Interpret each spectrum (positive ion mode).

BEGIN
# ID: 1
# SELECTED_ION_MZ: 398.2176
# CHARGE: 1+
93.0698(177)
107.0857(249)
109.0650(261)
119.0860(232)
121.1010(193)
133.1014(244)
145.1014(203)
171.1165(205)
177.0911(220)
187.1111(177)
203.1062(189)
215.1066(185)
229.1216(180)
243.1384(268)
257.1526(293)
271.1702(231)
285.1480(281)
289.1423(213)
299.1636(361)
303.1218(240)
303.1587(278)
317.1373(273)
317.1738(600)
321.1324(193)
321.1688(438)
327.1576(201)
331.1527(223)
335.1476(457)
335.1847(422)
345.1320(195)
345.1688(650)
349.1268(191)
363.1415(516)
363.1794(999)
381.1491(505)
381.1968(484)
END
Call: Ion C20H32NO7+, likely [M+NH4]+ of C20H28O7; structure open. RT = 6.8 min

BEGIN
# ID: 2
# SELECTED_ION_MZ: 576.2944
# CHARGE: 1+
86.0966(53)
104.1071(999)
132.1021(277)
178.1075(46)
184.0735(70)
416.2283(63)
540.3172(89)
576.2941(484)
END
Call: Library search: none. Formula: undetermined. Low-mass fragments fit 132.1021 C6H14NO2+, 104.1071 C5H14NO+, 86.0966 C5H12N+. Possible markers: 104.1071 (choline). RT = 7.1 min

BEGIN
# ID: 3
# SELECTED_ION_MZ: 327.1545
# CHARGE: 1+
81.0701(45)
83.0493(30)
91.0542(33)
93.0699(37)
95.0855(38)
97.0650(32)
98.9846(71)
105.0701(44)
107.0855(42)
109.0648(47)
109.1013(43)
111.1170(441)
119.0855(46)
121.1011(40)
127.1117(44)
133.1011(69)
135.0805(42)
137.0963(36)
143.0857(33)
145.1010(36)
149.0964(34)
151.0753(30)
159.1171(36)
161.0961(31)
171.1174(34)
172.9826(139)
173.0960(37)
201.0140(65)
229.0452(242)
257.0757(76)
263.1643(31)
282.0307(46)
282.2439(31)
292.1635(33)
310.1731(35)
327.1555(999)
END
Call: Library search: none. Formula: undetermined. Low-mass fragments fit 171.1174 C13H15+, 159.1171 C12H15+, 149.0964 C10H13O+, 145.1010 C11H13+, 143.0857 C11H11+, 137.0963 C9H13O+, 135.0805 C9H11O+, 133.1011 C10H13+, 127.1117 C8H15O+, 121.1011 C9H13+, 119.0855 C9H11+, 111.1170 C8H15+, 109.1013 C8H13+, 109.0648 C7H9O+, 107.0855 C8H11+, 105.0701 C8H9+, 97.0650 C6H9O+, 95.0855 C7H11+, 93.0699 C7H9+, 91.0542 C7H7+, 83.0493 C5H7O+, 81.0701 C6H9+. RT = 7.4 min

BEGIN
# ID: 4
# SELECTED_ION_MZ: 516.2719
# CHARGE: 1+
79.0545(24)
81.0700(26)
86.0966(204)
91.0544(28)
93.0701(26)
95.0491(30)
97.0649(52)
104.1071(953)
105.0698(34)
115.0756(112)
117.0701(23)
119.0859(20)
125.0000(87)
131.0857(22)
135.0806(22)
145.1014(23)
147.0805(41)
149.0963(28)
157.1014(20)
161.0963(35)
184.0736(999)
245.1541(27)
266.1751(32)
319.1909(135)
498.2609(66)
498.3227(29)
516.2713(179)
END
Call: A weak lead: LPC 17:5;O, C25H42NO8P, [M+H]+. Estimated probability 0.73. RT = 7.3 min.
Peaks:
  86.0966: C5H12N+
  97.0649: C6H9O+
  104.1071: C5H14NO+
  115.0756: C6H11O2+
  125.0000: C2H6O4P+
  147.0805: C10H11O+
  184.0736: C5H15NO4P+
  319.1909: C19H27O4+ (C6H16NO4P lost)
  498.2609: C25H41NO7P+ (H2O lost)
  516.2713: C25H43NO8P+ precursor

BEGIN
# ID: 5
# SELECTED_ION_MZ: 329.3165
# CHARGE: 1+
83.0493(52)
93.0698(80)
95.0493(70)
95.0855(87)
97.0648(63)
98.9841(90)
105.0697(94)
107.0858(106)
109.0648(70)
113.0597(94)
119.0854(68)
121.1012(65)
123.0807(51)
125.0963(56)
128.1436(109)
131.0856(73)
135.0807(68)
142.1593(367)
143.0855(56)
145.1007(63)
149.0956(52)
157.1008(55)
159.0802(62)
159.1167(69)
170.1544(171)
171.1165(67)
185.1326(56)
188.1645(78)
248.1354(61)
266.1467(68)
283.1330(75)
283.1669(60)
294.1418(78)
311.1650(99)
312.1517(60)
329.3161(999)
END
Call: Ion C19H41N2O2+, likely [M+H]+ of C19H40N2O2; structure open. This scan alone may not settle the call. Estimated probability 0.91. RT = 6.7 min.
Peaks:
  83.0493: C5H7O+
  93.0698: C7H9+
  95.0493: C6H7O+
  95.0855: C7H11+
  97.0648: C6H9O+
  105.0697: C8H9+
  107.0858: C8H11+
  109.0648: C7H9O+
  113.0597: C6H9O2+
  119.0854: C9H11+
  121.1012: C9H13+
  123.0807: C8H11O+
  125.0963: C8H13O+
  128.1436: C8H18N+
  131.0856: C10H11+ (C9H30N2O2 lost)
  135.0807: C9H11O+ (C10H30N2O lost)
  142.1593: C9H20N+ (C10H21NO2 lost)
  145.1007: C11H13+ (C8H28N2O2 lost)
  149.0956: C10H13O+ (C9H28N2O lost)
  159.1167: C12H15+ (C7H26N2O2 lost)
  170.1544: C10H20NO+ (C9H21NO lost)
  188.1645: C10H22NO2+ (C9H19N lost)
  329.3161: C19H41N2O2+ precursor

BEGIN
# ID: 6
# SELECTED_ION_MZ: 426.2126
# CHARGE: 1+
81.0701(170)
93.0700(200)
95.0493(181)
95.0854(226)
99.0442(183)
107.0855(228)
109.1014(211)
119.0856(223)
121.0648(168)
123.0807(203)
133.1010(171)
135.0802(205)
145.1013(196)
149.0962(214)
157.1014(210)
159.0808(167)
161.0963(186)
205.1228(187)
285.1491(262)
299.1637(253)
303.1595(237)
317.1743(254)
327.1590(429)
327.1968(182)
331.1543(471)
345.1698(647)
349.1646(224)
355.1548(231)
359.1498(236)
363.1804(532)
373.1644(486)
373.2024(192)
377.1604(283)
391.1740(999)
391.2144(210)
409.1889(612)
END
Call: Ion C21H32NO8+, likely [M+NH4]+ of C21H28O8; structure open. Estimated probability 0.93. RT = 6.8 min.
Peaks:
  81.0701: C6H9+
  93.0700: C7H9+
  95.0493: C6H7O+
  95.0854: C7H11+
  99.0442: C5H7O2+
  107.0855: C8H11+
  109.1014: C8H13+
  119.0856: C9H11+
  121.0648: C8H9O+
  123.0807: C8H11O+
  133.1010: C10H13+
  135.0802: C9H11O+
  145.1013: C11H13+
  149.0962: C10H13O+
  157.1014: C12H13+
  159.0808: C11H11O+
  161.0963: C11H13O+
  205.1228: C13H17O2+
  285.1491: C18H21O3+ (C3H11NO5 lost)
  299.1637: C19H23O3+ (C2H9NO5 lost)
  303.1595: C18H23O4+ (C3H9NO4 lost)
  317.1743: C19H25O4+ (C2H7NO4 lost)
  327.1590: C20H23O4+ (CH9NO4 lost)
  331.1543: C19H23O5+ (C2H9NO3 lost)
  345.1698: C20H25O5+ (CH7NO3 lost)
  349.1646: C19H25O6+ (C2H7NO2 lost)
  355.1548: C21H23O5+ (H9NO3 lost)
  359.1498: C20H23O6+ (CH9NO2 lost)
  363.1804: C20H27O6+ (CH5NO2 lost)
  373.1644: C21H25O6+ (2 H2O + NH3 lost)
  377.1604: C20H25O7+ (CH7NO lost)

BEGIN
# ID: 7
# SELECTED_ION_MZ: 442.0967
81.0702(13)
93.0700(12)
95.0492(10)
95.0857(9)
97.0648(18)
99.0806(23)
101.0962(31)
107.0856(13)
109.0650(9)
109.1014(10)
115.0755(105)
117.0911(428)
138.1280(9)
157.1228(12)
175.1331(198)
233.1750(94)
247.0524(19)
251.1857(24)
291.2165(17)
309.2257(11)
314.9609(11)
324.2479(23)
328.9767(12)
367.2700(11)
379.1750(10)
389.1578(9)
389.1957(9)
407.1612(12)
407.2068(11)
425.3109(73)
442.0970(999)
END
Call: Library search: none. Formula: undetermined. Low-mass fragments fit 117.0911 C6H13O2+, 115.0755 C6H11O2+, 101.0962 C6H13O+, 99.0806 C6H11O+. RT = 7.0 min

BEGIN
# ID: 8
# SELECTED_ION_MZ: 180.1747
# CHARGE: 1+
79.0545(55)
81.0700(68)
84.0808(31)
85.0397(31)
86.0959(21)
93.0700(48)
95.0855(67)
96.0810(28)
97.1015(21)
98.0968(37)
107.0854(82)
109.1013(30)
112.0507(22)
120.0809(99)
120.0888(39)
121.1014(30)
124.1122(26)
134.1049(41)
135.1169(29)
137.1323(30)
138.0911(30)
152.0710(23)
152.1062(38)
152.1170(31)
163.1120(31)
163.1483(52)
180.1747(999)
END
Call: Ion formula C12H22N+; adduct and structure open. Estimated probability 1.00. RT = 7.2 min.
Peaks:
  79.0545: C6H7+ (C6H15N lost)
  81.0700: C6H9+ (C6H13N lost)
  84.0808: C5H10N+ (C7H12 lost)
  86.0959: C5H12N+ (C7H10 lost)
  93.0700: C7H9+ (C5H13N lost)
  95.0855: C7H11+ (C5H11N lost)
  96.0810: C6H10N+ (C6H12 lost)
  97.1015: C7H13+ (C5H9N lost)
  98.0968: C6H12N+ (C6H10 lost)
  107.0854: C8H11+ (C4H11N lost)
  109.1013: C8H13+ (C4H9N lost)
  121.1014: C9H13+ (C3H9N lost)
  124.1122: C8H14N+ (C4H8 lost)
  135.1169: C10H15+ (C2H7N lost)
  137.1323: C10H17+ (C2H5N lost)
  163.1483: C12H19+ (NH3 lost)
  180.1747: C12H22N+ precursor

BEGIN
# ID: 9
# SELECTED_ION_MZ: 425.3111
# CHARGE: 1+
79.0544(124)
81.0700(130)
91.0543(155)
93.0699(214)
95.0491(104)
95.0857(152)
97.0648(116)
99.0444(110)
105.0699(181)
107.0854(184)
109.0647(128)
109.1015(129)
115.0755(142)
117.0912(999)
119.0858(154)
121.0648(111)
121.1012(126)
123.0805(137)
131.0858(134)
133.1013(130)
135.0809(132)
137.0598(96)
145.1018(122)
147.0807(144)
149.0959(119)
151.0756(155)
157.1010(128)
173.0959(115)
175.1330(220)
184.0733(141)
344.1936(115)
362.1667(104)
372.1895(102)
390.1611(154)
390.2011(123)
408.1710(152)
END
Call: Likely PPG (7), CC(O)COC(C)COC(C)COC(C)COC(C)COC(C)COC(C)CO or a close isomer (C21H44O8, [M+H]+). Class: Organooxygen compounds. Estimated probability 0.75. RT = 7.0 min.
Possible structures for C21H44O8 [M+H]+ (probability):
  PPG (7), CC(O)COC(C)COC(C)COC(C)COC(C)COC(C)COC(C)CO 0.27
  CC(O)COCC(C)OCC(C)OCC(C)OCC(C)OCC(C)OCC(C)O 0.05
  OCCCOCCCOCCCOCCCOCCCOCCCOCCCO 0.04
  not listed 0.64
Peaks:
  79.0544: C6H7+
  81.0700: C6H9+
  91.0543: C7H7+
  93.0699: C7H9+
  95.0491: C6H7O+
  95.0857: C7H11+
  97.0648: C6H9O+
  99.0444: C5H7O2+
  105.0699: C8H9+
  107.0854: C8H11+
  109.0647: C7H9O+
  109.1015: C8H13+
  115.0755: C6H11O2+
  117.0912: C6H13O2+
  119.0858: C9H11+
  121.0648: C8H9O+
  121.1012: C9H13+
  123.0805: C8H11O+
  131.0858: C10H11+
  133.1013: C10H13+
  135.0809: C9H11O+
  137.0598: C8H9O2+
  145.1018: C11H13+
  147.0807: C10H11O+
  149.0959: C10H13O+
  151.0756: C9H11O2+
  157.1010: C12H13+
  173.0959: C12H13O+
  175.1330: C9H19O3+
  184.0733: C9H12O4+•

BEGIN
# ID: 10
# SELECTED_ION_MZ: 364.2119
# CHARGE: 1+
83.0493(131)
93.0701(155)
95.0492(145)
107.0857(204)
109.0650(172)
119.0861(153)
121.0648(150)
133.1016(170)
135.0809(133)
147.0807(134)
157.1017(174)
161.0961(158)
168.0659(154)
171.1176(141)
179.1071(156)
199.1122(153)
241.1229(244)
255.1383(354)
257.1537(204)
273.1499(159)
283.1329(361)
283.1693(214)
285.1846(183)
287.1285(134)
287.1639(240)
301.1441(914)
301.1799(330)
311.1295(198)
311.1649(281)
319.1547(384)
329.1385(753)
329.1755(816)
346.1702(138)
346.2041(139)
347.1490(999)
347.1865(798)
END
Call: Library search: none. Formula: undetermined. Precursor loses NH3 to 347.1865, H2O + NH3 to 329.1755, C2H7N to 319.1547. Low-mass fragments fit 168.0659 C8H10NO3+, 157.1017 C12H13+, 135.0809 C9H11O+, 133.1016 C10H13+, 121.0648 C8H9O+, 119.0861 C9H11+, 109.0650 C7H9O+, 107.0857 C8H11+, 95.0492 C6H7O+, 93.0701 C7H9+, 83.0493 C5H7O+. RT = 6.9 min

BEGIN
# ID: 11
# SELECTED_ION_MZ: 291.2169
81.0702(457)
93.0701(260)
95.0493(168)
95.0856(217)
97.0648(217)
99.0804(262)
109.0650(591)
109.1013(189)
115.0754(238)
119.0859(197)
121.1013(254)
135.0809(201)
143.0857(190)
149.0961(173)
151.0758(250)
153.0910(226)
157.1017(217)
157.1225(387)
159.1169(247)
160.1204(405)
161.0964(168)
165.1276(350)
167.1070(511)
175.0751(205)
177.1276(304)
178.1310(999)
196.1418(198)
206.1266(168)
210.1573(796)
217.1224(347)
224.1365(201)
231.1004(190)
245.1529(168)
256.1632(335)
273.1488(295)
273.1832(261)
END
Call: Ion formula probably C15H31O5+. This spectrum alone may not be enough to confirm it. RT = 7.3 min

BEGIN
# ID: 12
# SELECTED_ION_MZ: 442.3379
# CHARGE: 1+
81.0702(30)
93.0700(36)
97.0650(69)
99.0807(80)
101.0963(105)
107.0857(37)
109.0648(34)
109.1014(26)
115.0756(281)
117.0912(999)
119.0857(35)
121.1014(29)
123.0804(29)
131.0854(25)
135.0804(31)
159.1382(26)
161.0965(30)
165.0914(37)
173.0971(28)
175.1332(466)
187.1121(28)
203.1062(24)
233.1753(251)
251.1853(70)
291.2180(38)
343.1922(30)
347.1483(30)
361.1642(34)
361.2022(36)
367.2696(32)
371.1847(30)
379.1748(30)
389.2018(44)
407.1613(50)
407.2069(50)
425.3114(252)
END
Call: [M+NH4]+ of C21H44O8, probably PPG (7), CC(O)COC(C)COC(C)COC(C)COC(C)COC(C)COC(C)CO. Class: Organooxygen compounds. Estimated probability 0.73. RT = 7.1 min.
Possible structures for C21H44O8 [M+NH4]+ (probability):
  PPG (7), CC(O)COC(C)COC(C)COC(C)COC(C)COC(C)COC(C)CO 0.73
  CC(O)COCC(C)OCC(C)OCC(C)OCC(C)OCC(C)OCC(C)O 0.04
  not listed 0.23
Peaks:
  97.0650: C6H9O+
  99.0807: C6H11O+
  101.0963: C6H13O+
  115.0756: C6H11O2+
  117.0912: C6H13O2+
  175.1332: C9H19O3+
  233.1753: C12H25O4+
  251.1853: C12H27O5+ (C9H21NO3 lost)
  425.3114: C21H45O8+ (NH3 lost)

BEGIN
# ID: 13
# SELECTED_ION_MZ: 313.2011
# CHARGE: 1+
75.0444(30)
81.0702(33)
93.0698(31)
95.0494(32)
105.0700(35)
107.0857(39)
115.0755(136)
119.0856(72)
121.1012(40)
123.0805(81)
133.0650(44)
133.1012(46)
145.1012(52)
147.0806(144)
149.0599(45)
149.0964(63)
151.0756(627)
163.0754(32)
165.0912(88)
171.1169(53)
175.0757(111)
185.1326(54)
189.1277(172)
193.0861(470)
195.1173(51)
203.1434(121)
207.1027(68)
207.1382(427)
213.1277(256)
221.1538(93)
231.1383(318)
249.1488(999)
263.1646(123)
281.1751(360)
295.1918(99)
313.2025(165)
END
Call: Ion C17H29O5+, likely [M+H]+ of C17H28O5; structure open. Estimated probability 0.83. RT = 7.1 min.
Possible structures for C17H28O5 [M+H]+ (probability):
  Arteether, CCOC1OC2OC3(C)CCC4C(C)CCC(C1C)C24OO3 0.11
  methyl 9-(2-methoxy-3,4-dimethyl-5-oxofuran-2-yl)nonanoate, COC(=O)CCCCCCCCC1(OC)OC(=O)C(C)=C1C 0.10
  not listed 0.79
Peaks:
  115.0755: C6H11O2+ (C11H18O3 lost)
  119.0856: C9H11+ (C8H18O5 lost)
  121.1012: C9H13+ (C8H16O5 lost)
  123.0805: C8H11O+ (C9H18O4 lost)
  133.0650: C9H9O+ (C8H20O4 lost)
  133.1012: C10H13+ (C7H16O5 lost)
  145.1012: C11H13+ (C6H16O5 lost)
  147.0806: C10H11O+ (C7H18O4 lost)
  149.0599: C9H9O2+ (C8H20O3 lost)
  149.0964: C10H13O+ (C7H16O4 lost)
  151.0756: C9H11O2+ (C8H18O3 lost)
  165.0912: C10H13O2+ (C7H16O3 lost)
  171.1169: C13H15+ (C4H14O5 lost)
  185.1326: C14H17+ (C3H12O5 lost)
  195.1173: C15H15+ (C2H14O5 lost)
  203.1434: C14H19O+ (C3H10O4 lost)
  207.1382: C13H19O2+ (C4H10O3 lost)
  213.1277: C15H17O+ (C2H12O4 lost)
  221.1538: C14H21O2+ (C3H8O3 lost)
  231.1383: C15H19O2+ (C2H10O3 lost)
  249.1488: C15H21O3+ (C2H8O2 lost)
  263.1646: C16H23O3+ (CH6O2 lost)
  281.1751: C16H25O4+ (CH4O lost)
  313.2025: C17H29O5+ precursor

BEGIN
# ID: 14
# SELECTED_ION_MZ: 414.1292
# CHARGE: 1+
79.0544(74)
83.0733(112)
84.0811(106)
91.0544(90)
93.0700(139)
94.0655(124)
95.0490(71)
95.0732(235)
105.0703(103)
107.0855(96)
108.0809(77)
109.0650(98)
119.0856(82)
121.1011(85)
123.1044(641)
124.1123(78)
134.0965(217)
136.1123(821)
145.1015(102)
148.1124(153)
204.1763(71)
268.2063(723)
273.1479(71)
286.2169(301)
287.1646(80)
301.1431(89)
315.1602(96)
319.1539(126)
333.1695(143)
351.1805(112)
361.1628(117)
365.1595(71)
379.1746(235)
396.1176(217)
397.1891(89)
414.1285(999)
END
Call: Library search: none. Formula: undetermined. Low-mass fragments fit 148.1124 C10H14N+, 145.1015 C11H13+, 136.1123 C9H14N+, 134.0965 C9H12N+, 124.1123 C8H14N+, 121.1011 C9H13+, 119.0856 C9H11+, 109.0650 C7H9O+, 108.0809 C7H10N+, 107.0855 C8H11+, 105.0703 C8H9+, 95.0490 C6H7O+, 94.0655 C6H8N+, 93.0700 C7H9+, 91.0544 C7H7+, 84.0811 C5H10N+, 79.0544 C6H7+. RT = 6.8 min

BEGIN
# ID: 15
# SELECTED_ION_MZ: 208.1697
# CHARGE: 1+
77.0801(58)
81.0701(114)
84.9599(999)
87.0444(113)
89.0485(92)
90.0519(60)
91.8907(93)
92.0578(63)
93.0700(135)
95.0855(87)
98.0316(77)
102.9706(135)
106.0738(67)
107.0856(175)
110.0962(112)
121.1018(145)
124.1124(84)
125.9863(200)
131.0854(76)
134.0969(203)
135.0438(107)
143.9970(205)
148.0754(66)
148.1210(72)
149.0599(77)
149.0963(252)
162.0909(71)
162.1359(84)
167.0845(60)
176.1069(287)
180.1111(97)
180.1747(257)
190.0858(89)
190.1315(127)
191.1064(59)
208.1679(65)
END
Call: Ion formula C13H22NO+; adduct and structure open. This scan alone may not settle the call. Some main peaks are unassigned, so the spectrum may be mixed. RT = 7.2 min

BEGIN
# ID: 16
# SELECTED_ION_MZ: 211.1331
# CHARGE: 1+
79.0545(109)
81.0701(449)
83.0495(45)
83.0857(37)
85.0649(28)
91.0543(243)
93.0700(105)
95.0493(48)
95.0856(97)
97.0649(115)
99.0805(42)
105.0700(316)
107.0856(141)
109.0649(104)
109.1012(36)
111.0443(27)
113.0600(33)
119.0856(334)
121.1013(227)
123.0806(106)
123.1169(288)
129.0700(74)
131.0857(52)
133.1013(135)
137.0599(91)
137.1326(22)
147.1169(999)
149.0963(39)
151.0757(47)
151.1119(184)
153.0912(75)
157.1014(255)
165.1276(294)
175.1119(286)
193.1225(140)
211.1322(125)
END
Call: A weak lead: FA 12:2;O2, C12H20O4, [M+H-H2O]+. Estimated probability 0.52. RT = 6.8 min.
Peaks:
  79.0545: C6H7+ (C6H12O3 lost)
  81.0701: C6H9+ (C6H10O3 lost)
  83.0495: C5H7O+ (C7H12O2 lost)
  91.0543: C7H7+ (C5H12O3 lost)
  93.0700: C7H9+ (C5H10O3 lost)
  95.0493: C6H7O+ (C6H12O2 lost)
  95.0856: C7H11+ (C5H8O3 lost)
  97.0649: C6H9O+ (C6H10O2 lost)
  99.0805: C6H11O+ (C6H8O2 lost)
  105.0700: C8H9+ (C4H10O3 lost)
  107.0856: C8H11+ (C4H8O3 lost)
  109.0649: C7H9O+ (C5H10O2 lost)
  119.0856: C9H11+ (C3H8O3 lost)
  121.1013: C9H13+ (C3H6O3 lost)
  123.0806: C8H11O+ (C4H8O2 lost)
  123.1169: C9H15+ (C3H4O3 lost)
  129.0700: C10H9+ (C2H10O3 lost)
  131.0857: C10H11+ (C2H8O3 lost)
  133.1013: C10H13+ (C2H6O3 lost)
  137.0599: C8H9O2+ (C4H10O lost)
  147.1169: C11H15+ (CH2O2 + H2O lost)
  151.0757: C9H11O2+ (C3H8O lost)
  151.1119: C10H15O+ (C2H4O2 lost)
  153.0912: C9H13O2+ (C3H6O lost)
  157.1014: C12H13+ (3 H2O lost)
  165.1276: C11H17O+ (CH2O2 lost)
  175.1119: C12H15O+ (2 H2O lost)
  193.1225: C12H17O2+ (H2O lost)
  211.1322: C12H19O3+ precursor

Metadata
Source given for the study: Ocean Environmental Samples
Instrument: Q Exactive
Method: Q Exactive
Study: 220420 EcoHABMBARI0421 EnvMetabOrbi
